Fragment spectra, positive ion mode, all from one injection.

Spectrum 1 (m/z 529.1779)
70.0658[2062] "C4H8N+",72.0814[1256] "C4H10N+",84.0812[731] "C5H10N+",86.0969[2406] "C5H12N+",116.0708[4760] "C5H10NO2+",128.0704[1905] "C6H10NO2+",132.1019[3042] "C6H14NO2+",173.0919[1368] "C7H13N2O3+",175.1186[875] "C6H15N4O2+",191.1023[2330] "C7H15N2O4+",199.1074[1323] "C9H15N2O3+",205.1181[8925] "C8H17N2O4+",227.1001[9999],261.1443[2491] "C11H21N2O5+",262.1395[5473],278.0474[1116],342.1504[1764],431.1991[2832]
What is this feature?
Best ion formula, uncertain: C22H33N4O7S2+. (p = 0.58). RT = 1.0 min.
Ranked candidates for C22H32N4O7S2 [M+H]+: CSCCC(NS(=O)(=O)c1ccc(C)cc1)C(=O)N1CCC(C(=O)NC(CC(N)=O)C(=O)O)CC1 33% | none of these 67%

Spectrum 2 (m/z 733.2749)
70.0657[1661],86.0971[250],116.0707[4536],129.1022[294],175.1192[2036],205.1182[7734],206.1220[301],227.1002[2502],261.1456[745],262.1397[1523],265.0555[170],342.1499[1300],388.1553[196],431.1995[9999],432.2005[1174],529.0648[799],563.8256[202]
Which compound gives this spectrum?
By mass alone: 116.0707 C5H10NO2+, 70.0657 C4H8N+. RT = 0.9 min

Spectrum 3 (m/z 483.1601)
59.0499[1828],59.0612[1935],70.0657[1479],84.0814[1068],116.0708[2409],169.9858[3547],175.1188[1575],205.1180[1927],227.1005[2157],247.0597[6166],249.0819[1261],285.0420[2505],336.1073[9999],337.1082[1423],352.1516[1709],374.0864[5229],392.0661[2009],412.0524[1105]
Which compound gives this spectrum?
By mass alone: 116.0708 C5H10NO2+, 84.0814 C5H10N+, 70.0657 C4H8N+. RT = 0.9 min

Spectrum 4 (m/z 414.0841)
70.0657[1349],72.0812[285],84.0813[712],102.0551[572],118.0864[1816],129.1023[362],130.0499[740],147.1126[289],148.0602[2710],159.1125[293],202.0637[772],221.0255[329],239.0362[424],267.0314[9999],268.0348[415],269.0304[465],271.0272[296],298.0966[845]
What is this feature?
By mass alone: 130.0499 C5H8NO3+, 118.0864 C5H12NO2+, 102.0551 C4H8NO2+, 84.0813 C5H10N+, 70.0657 C4H8N+. RT = 1.1 min

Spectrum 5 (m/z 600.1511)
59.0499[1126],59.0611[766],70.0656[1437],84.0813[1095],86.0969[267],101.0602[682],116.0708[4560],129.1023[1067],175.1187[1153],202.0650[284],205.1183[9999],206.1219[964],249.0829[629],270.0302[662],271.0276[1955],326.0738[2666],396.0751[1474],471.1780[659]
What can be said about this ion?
By mass alone: 129.1023 C6H13N2O+, 116.0708 C5H10NO2+, 101.0602 C5H9O2+, 84.0813 C5H10N+, 70.0656 C4H8N+, 59.0611 C2H7N2+, 59.0499 C3H7O+. RT = 0.9 min

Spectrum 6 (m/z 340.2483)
59.0498[901] "C3H7O+",60.0815[1916] "C3H10N+",67.0723[817],81.0341[1234] "C5H5O+",81.0705[281],85.0289[9999] "C4H5O2+",91.0579[953],95.0858[1150] "C7H11+",97.0290[296],161.1316[985],179.1436[566] "C12H19O+",209.8898[719],246.8696[510],252.2336[309],261.0762[705],264.8802[579],271.8894[1098],340.2477[4277] "precursor"
Which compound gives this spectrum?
A weak lead: CAR 12:2, C19H33NO4, [M+H]+. (p = 0.71). RT = 2.7 min

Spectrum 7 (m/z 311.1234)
59.0499[1852] "C3H7O+",70.0659[821] "C4H8N+",84.0449[1752] "C4H6NO+",84.0813[1153] "C5H10N+",127.0325[1458],130.0499[1704] "C5H8NO3+",136.0756[6798] "C8H10NO+",165.0545[9999] "C9H9O3+",182.0812[6497] "C9H12NO3+",202.0860[1070] "C12H12NO2+",209.0966[1725],219.0052[995],224.2003[917],231.9803[1307],248.0912[971],265.1353[889],294.0974[1327] "C14H16NO6+ (loss of NH3)",300.9325[1795]
What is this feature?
Likely Glutamyltyrosine, NC(CCC(=O)NC(Cc1ccc(O)cc1)C(=O)O)C(=O)O or a close isomer (C14H18N2O6, [M+H]+). Class: Carboxylic acids and derivatives. (p = 0.89). RT = 1.2 min.
Ranked candidates for C14H18N2O6 [M+H]+: Glutamyltyrosine, NC(CCC(=O)NC(Cc1ccc(O)cc1)C(=O)O)C(=O)O 33% | NC(=O)CCC(NC(Cc1ccc(O)cc1)C(=O)O)C(=O)O 10% | none of these 57%

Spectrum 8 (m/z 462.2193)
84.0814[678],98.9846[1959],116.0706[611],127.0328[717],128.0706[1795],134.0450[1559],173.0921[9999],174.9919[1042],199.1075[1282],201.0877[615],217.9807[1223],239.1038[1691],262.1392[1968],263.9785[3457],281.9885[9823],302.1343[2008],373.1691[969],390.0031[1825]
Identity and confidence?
Likely formula C18H31N5O9 ([M+H]+, ion C18H32N5O9+). RT = 1.5 min

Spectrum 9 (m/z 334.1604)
70.0657[1783] "C4H8N+",84.0449[589] "C4H6NO+",90.0553[381],98.9845[567],116.0708[9999] "C5H10NO2+",123.0552[829] "C6H7N2O+",130.0501[1123] "C5H8NO3+",159.0919[321],159.1129[287],188.0705[5058] "C11H10NO2+",202.0647[378],205.0979[558] "C11H13N2O2+",205.1178[3567],227.1025[1153] "C10H15N2O4+",228.0867[392],274.1931[349],289.1299[377],316.1494[469]
Identity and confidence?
Best ion formula, uncertain: C13H24N3O7+. (p = 0.64). RT = 2.5 min

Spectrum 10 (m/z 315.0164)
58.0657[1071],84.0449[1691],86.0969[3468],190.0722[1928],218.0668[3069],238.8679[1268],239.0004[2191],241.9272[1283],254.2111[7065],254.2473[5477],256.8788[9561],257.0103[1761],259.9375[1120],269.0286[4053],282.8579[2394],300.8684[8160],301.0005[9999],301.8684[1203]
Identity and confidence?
By mass alone: 86.0969 C5H12N+, 84.0449 C4H6NO+, 58.0657 C3H8N+. RT = 3.2 min

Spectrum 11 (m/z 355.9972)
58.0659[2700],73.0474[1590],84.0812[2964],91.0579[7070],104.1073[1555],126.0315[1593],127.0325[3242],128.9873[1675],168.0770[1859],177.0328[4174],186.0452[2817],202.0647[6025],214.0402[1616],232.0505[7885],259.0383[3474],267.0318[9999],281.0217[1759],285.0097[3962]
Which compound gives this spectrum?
By mass alone: 104.1073 C5H14NO+, 84.0812 C5H10N+. RT = 1.3 min

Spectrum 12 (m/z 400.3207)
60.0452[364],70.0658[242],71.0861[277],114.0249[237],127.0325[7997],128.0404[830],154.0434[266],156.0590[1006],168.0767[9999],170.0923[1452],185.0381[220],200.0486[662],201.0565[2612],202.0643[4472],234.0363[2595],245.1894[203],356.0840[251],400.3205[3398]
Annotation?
By mass alone: 170.0923 C7H12N3O2+, 168.0767 C7H10N3O2+. RT = 5.0 min

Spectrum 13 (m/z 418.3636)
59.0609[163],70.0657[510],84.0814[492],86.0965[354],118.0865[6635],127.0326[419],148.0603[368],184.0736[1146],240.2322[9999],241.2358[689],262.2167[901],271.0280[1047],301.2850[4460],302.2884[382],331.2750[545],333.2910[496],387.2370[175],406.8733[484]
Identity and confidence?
Ranked ion formulas (unconfirmed): C22H48N3O4+ 0.61. If C22H48N3O4+: peaks explained: 333.2910 C21H37N2O+, 301.2850 C17H37N2O2+, 240.2322 C15H30NO+, 118.0865 C5H12NO2+, 84.0814 C5H10N+, 70.0657 C4H8N+. RT = 1.5 min

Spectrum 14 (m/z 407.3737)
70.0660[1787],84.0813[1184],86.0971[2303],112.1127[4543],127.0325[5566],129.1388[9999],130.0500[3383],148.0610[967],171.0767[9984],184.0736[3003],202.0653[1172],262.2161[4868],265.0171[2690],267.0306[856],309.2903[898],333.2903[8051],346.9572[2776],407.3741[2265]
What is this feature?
By mass alone: 171.0767 C7H11N2O3+, 148.0610 C5H10NO4+, 130.0500 C5H8NO3+, 129.1388 C7H17N2+, 112.1127 C7H14N+, 86.0971 C5H12N+, 84.0813 C5H10N+. RT = 1.5 min

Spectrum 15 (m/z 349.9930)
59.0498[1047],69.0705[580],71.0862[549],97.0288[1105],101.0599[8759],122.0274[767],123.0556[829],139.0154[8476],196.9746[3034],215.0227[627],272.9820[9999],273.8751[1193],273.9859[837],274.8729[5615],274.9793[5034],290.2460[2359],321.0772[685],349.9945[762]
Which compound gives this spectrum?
The ion is C9H18Cl3NaO4P+. The selected precursor is its M+1 isotope peak. RT = 5.1 min

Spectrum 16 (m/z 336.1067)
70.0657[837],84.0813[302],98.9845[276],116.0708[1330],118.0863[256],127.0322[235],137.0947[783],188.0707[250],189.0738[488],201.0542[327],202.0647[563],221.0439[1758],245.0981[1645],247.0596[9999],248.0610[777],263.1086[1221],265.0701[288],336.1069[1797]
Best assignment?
By mass alone: 116.0708 C5H10NO2+, 70.0657 C4H8N+. RT = 0.9 min

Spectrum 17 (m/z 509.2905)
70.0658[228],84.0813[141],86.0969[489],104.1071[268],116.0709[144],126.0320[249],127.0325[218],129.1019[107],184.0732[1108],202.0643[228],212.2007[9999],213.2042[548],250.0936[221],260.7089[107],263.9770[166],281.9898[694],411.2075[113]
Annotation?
Unknown. RT = 1.8 min

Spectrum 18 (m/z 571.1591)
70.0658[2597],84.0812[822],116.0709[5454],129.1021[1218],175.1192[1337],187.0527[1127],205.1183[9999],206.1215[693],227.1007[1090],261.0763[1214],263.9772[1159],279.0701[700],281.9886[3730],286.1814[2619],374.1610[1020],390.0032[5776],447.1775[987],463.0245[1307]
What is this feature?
By mass alone: 129.1021 C6H13N2O+, 116.0709 C5H10NO2+, 84.0812 C5H10N+, 70.0658 C4H8N+. RT = 0.9 min

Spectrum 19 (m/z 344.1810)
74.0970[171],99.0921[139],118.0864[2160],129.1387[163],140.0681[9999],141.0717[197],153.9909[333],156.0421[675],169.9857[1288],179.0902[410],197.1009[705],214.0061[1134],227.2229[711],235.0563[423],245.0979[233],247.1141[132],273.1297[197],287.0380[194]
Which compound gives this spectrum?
Best ion formula, uncertain: C15H26N3O6+. This scan alone may not settle the call. Some main peaks are unassigned, so the spectrum may be mixed. RT = 0.8 min

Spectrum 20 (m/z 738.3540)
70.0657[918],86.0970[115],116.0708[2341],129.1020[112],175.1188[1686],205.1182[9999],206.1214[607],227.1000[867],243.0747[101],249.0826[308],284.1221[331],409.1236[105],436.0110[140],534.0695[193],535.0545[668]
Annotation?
By mass alone: 116.0708 C5H10NO2+, 70.0657 C4H8N+. RT = 0.9 min

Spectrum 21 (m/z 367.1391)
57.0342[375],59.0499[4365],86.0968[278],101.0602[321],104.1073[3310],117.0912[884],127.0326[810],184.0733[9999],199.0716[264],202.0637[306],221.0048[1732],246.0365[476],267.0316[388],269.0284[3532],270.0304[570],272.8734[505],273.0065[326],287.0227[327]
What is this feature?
Possibly a dimer of the ion at 184.0733. By mass alone: 117.0912 C6H13O2+, 104.1073 C5H14NO+. RT = 1.7 min

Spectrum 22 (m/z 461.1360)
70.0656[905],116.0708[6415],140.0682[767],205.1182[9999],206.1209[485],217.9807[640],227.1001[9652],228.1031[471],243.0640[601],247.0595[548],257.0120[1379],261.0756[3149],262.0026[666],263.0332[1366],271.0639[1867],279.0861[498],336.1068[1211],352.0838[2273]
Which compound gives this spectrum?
By mass alone: 116.0708 C5H10NO2+, 70.0656 C4H8N+. RT = 0.8 min

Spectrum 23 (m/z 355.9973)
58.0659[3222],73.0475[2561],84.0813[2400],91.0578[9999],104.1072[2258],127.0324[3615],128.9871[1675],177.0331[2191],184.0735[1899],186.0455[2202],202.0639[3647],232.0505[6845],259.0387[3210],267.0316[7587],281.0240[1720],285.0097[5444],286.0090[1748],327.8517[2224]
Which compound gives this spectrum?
By mass alone: 104.1072 C5H14NO+, 84.0813 C5H10N+. RT = 1.7 min

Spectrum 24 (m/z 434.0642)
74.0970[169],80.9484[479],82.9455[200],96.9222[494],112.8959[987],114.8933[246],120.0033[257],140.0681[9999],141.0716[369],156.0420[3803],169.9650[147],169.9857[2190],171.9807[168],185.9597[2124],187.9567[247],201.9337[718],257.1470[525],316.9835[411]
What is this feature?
Ranked ion formulas (unconfirmed): C14H22NNaO9PS+ 0.08. RT = 0.7 min

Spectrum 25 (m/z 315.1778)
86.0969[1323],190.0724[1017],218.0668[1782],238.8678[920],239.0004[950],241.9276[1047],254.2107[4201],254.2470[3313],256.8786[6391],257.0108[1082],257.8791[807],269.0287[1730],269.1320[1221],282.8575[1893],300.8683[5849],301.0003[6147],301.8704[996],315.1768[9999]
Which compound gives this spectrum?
By mass alone: 86.0969 C5H12N+. RT = 3.9 min

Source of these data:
Organism or sample type: Bathymodiolus childressi
Mass spectrometer: Q Exactive
Preparation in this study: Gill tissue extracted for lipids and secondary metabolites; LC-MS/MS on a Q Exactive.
Sample: material: gill tissue
Dataset: Bathymodiolus comp
MassIVE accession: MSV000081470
